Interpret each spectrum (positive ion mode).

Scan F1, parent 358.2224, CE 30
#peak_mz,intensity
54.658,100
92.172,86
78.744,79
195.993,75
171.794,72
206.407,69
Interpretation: Tentative composition C18H32NO6+. This scan alone may not settle the call. Some main peaks are unassigned, so the spectrum may be mixed. The spectrum may be mixed. It comes off at 7.0 min.

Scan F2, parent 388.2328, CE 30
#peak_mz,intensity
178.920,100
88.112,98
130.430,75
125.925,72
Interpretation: Tentative composition C19H34NO7+. This scan alone may not settle the call. Some main peaks are unassigned, so the spectrum may be mixed. It comes off at 7.0 min.

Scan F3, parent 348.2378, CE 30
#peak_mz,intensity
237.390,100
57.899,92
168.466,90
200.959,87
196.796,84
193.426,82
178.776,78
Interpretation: Tentative composition C17H34NO6+. This scan alone may not settle the call. Some main peaks are unassigned, so the spectrum may be mixed. The spectrum may be mixed. It comes off at 7.1 min.

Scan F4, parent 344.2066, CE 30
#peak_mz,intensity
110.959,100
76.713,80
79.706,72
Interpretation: Tentative composition C17H30NO6+. This ion alone may not settle the call. Some main peaks are unassigned, so the spectrum may be mixed. The spectrum may be mixed. It comes off at 7.1 min.

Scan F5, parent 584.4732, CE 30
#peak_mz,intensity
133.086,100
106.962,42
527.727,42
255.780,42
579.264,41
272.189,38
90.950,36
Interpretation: Tentatively CCCCCCCCCCCCCCOCCOCCOCCOCCOCCOCCOCCOCCO or a related isomer (C30H62O9, [M+NH4]+). Some main peaks are unassigned, so the spectrum may be mixed. It comes off at 7.1 min.

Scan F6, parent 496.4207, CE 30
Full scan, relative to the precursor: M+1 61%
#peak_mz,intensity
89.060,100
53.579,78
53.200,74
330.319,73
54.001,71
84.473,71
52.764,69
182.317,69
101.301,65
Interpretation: Ion formula C26H58NO7+; adduct and structure open. This scan alone may not settle the call. Some main peaks are unassigned, so the spectrum may be mixed. It comes off at 7.1 min.

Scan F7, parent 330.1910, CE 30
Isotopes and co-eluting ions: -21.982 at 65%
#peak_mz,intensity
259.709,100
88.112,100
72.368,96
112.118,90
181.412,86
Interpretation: Tentative composition C16H28NO6+. This scan alone may not settle the call. Some main peaks are unassigned, so the spectrum may be mixed. It comes off at 7.1 min.

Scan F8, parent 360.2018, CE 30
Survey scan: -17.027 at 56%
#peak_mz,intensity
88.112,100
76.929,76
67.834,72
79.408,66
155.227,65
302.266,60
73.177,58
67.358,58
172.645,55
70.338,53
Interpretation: Tentative composition C17H30NO7+. This ion alone may not settle the call. Some main peaks are unassigned, so the spectrum may be mixed. It comes off at 7.1 min.

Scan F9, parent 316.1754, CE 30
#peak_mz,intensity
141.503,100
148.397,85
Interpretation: Tentative composition C15H26NO6+. This scan alone may not settle the call. Some main peaks are unassigned, so the spectrum may be mixed. The spectrum may be mixed. It comes off at 7.1 min.

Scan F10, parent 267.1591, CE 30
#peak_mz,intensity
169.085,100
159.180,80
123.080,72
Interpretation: Ion formula C15H23O4+; adduct and structure open. It comes off at 7.1 min.
Fragment ions: m/z 169.085 C9H13O3+ (loss of C6H10O); m/z 123.080 C8H11O+

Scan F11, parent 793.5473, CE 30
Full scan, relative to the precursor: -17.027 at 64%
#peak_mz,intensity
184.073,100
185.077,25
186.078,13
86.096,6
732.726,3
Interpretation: Tentatively the lipid PC 36:7 (C44H74NO8P, [M+NH4]+). This scan alone may not settle the call. It comes off at 7.1 min.
Fragment ions: m/z 184.073 C5H15NO4P+; m/z 86.096 C5H12N+

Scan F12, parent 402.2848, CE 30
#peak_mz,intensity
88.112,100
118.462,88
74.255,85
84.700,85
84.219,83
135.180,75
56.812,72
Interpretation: Tentative composition C21H40NO6+. This scan alone may not settle the call. Some main peaks are unassigned, so the spectrum may be mixed. It comes off at 7.1 min.

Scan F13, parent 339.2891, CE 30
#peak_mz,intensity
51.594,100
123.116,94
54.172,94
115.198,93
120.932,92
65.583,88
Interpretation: Tentative composition C21H39O3+. Possibly formed in the source. Some main peaks are unassigned, so the spectrum may be mixed. It comes off at 7.1 min.

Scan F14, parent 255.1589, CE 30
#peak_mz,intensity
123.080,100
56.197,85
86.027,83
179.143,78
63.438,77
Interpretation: Tentative composition C14H23O4+. This scan alone may not settle the call. Some main peaks are unassigned, so the spectrum may be mixed. The spectrum may be mixed. It comes off at 7.1 min.

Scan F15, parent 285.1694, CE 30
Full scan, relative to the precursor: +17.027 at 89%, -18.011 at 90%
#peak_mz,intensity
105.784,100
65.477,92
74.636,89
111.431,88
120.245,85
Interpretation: Tentative composition C15H25O5+. This scan alone may not settle the call. Some main peaks are unassigned, so the spectrum may be mixed. It comes off at 7.1 min.

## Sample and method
Sample origin: Caenorhabditis elegans
Acquired on: Thermo Orbitrap ID-X Tribrid
Study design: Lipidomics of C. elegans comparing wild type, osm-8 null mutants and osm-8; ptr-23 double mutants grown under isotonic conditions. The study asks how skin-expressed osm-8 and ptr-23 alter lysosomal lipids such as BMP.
Method: positive mode lipidomics, C18
Medium: NGM plates with OP50, 51 mM NaCl
Genotype: wild type
Material: whole worms (day 1 adults)
Time: day 1 adult
Title: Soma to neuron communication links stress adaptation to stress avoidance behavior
